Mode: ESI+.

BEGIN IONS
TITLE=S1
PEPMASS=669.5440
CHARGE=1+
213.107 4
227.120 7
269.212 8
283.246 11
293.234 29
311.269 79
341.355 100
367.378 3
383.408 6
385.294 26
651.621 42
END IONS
Composition C43H73O5+; not identified further. This scan alone may not settle the call. Some main peaks are unassigned, so the spectrum may be mixed. Elutes at 3662 s.

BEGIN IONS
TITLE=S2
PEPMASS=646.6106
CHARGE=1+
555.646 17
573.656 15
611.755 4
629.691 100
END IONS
Composition C42H80NO3+; not identified further. This scan alone may not settle the call. Some main peaks are unassigned, so the spectrum may be mixed. Elutes at 3721 s.

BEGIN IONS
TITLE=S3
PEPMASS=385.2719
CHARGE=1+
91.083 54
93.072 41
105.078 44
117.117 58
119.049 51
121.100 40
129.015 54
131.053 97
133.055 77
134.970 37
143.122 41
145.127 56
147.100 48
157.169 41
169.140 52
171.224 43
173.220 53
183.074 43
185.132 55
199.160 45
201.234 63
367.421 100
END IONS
Composition C25H37O3+; not identified further. This scan alone may not settle the call. Some main peaks are unassigned, so the spectrum may be mixed. Elutes at 3639 s.

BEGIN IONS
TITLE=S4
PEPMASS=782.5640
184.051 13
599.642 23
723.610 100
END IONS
Best ion formula, uncertain: C42H82NNaO8P+. Some main peaks are unassigned, so the spectrum may be mixed. Elutes at 3354 s.

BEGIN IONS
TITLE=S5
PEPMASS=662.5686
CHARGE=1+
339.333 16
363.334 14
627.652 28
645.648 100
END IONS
Reads as inorganic or metal-containing ion. (p = 0.80). Elutes at 3620 s.

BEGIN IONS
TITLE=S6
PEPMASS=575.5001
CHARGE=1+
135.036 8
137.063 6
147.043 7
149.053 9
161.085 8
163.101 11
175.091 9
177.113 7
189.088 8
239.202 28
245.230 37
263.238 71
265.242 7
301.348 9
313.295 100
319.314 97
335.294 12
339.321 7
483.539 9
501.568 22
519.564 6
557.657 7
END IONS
Best ion formula, uncertain: C37H67O4+. Some main peaks are unassigned, so the spectrum may be mixed. Elutes at 3540 s.

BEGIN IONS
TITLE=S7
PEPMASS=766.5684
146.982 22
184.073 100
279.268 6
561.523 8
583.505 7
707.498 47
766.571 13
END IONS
A weak lead: PC 36:3, C44H82NO8P, [M+H-H2O]+. This scan alone may not settle the call. (p = 0.65). Elutes at 3482 s.
Assigned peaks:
- 184.073: C5H15NO4P+
- 279.268: C19H35O+
- 561.523: C37H69O3+
- 583.505: C39H67O3+
- 707.498: C41H72O7P+ (loss of C3H9N)
- 766.571: precursor

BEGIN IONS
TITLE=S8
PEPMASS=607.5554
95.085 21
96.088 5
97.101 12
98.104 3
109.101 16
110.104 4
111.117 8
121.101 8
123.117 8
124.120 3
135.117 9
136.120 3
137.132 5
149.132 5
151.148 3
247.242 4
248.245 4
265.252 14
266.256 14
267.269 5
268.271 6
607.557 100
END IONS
Best ion formula, uncertain: C39H73O4+. Elutes at 3532 s.

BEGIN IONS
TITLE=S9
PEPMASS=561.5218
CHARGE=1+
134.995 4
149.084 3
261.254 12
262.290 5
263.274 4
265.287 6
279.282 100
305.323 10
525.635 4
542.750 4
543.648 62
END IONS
Best ion formula, uncertain: C37H69O3+. This scan alone may not settle the call. Some main peaks are unassigned, so the spectrum may be mixed. Elutes at 3472 s.

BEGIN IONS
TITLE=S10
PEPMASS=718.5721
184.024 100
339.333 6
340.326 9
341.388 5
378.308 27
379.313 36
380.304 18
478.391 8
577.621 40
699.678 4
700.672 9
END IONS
Best ion formula, uncertain: C40H81NO7P+. This scan alone may not settle the call. Elutes at 3554 s.

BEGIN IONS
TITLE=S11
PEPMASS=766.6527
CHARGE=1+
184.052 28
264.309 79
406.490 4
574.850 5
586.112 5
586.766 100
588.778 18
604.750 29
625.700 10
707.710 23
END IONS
Composition C46H88NO7+; not identified further. This scan alone may not settle the call. Some main peaks are unassigned, so the spectrum may be mixed. Elutes at 3674 s.

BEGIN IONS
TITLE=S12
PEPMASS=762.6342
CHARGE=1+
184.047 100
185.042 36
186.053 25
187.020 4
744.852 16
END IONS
Best ion formula, uncertain: C43H89NO7P+. Elutes at 3499 s.

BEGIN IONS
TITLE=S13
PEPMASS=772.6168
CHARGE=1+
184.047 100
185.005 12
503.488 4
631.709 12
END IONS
Best ion formula, uncertain: C44H87NO7P+. Elutes at 3543 s.

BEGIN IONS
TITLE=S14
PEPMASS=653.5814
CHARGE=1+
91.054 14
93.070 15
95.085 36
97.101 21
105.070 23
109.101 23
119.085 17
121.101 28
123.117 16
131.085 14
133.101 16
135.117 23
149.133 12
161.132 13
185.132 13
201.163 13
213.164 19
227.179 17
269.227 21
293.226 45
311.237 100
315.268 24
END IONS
Low-mass fragments fit 161.132 C12H17+, 149.133 C11H17+, 135.117 C10H15+, 133.101 C10H13+, 131.085 C10H11+, 123.117 C9H15+, 121.101 C9H13+, 119.085 C9H11+, 109.101 C8H13+, 105.070 C8H9+, 97.101 C7H13+, 95.085 C7H11+, 93.070 C7H9+, 91.054 C7H7+. Tentative formulas, best first: C44H77O3+ 0.15. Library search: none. Elutes at 3670 s.

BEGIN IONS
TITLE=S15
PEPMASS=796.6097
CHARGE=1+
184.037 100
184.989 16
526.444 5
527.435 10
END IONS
A weak lead: PC 38:3, C46H86NO8P, [M+H-H2O]+. What was isolated is the M+2 isotope of that ion. (p = 0.64). Elutes at 3494 s.

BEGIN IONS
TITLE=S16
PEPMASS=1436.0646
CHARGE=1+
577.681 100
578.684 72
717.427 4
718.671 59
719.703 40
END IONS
Best ion formula, uncertain: C78H153N2O16P2+. Another ion of the same compound would help confirm this. Some main peaks are unassigned, so the spectrum may be mixed. Elutes at 3368 s.

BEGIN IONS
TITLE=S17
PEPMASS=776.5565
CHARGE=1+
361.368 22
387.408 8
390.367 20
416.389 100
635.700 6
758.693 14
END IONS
Best ion formula, uncertain: C45H79NO7P+. (p = 0.59). Elutes at 3383 s.
Assigned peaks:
- 416.389: C28H50NO+

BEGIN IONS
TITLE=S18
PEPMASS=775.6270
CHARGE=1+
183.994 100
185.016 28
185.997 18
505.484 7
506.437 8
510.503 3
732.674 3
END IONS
Composition C43H88N2O7P+; not identified further. This scan alone may not settle the call. Elutes at 3704 s.

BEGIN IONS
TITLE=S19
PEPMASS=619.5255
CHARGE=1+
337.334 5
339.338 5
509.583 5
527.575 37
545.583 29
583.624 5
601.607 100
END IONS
Reads as inorganic or metal-containing ion. (p = 0.80). Elutes at 3574 s.

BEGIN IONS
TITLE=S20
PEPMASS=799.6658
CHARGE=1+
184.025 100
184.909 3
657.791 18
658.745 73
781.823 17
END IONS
A weak lead: SM 41:2;O2, C46H91N2O6P, [M+H]+. Some main peaks are unassigned, so the spectrum may be mixed. Elutes at 3645 s.

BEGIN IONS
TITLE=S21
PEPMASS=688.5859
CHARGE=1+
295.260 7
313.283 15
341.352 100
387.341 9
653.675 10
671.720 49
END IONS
Composition C43H78NO5+; not identified further. This scan alone may not settle the call. Some main peaks are unassigned, so the spectrum may be mixed. Elutes at 3756 s.

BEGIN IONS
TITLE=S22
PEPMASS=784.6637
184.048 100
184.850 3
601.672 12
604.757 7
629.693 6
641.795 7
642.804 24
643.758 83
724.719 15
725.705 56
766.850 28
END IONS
Best ion formula, uncertain: C46H90NO8+. Another ion of the same compound would help confirm this. Some main peaks are unassigned, so the spectrum may be mixed. Elutes at 3673 s.

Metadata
Sample origin: Papio anubis
Mass spectrometer: LTQ Orbitrap Velos (Thermo Scientific)
Material: fetal cardiac tissue
Title: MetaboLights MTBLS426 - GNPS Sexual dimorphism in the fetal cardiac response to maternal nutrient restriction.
Keywords: Papio anubis
MassIVE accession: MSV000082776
